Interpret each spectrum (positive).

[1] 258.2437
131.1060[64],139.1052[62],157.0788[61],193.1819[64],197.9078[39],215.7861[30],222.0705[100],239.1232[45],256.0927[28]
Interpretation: Best ion formula, uncertain: C15H32NO2+. Much of the strong signal is not assigned to this ion. Observed at 66 s.

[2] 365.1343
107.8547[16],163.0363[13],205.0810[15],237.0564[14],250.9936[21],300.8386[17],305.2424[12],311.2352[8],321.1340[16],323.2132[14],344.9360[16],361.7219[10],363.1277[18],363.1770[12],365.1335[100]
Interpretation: Best ion formula, uncertain: C20H22NaO5+. Another ion of the same compound would help confirm this. Observed at 51 s.

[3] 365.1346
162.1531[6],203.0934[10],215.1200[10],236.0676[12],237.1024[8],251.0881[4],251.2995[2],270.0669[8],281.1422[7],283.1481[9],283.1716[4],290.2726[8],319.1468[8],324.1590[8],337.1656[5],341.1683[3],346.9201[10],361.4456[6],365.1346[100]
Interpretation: Ion formula C20H22NaO5+; adduct and structure open. Another ion of the same compound would help confirm this. Observed at 86 s.

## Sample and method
Organism: Homo sapiens
MS platform: maXis
Clinical group: healthy
Method: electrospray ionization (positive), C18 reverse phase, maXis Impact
Extract: ethanol-water (1:1)
Material: skin swab
Data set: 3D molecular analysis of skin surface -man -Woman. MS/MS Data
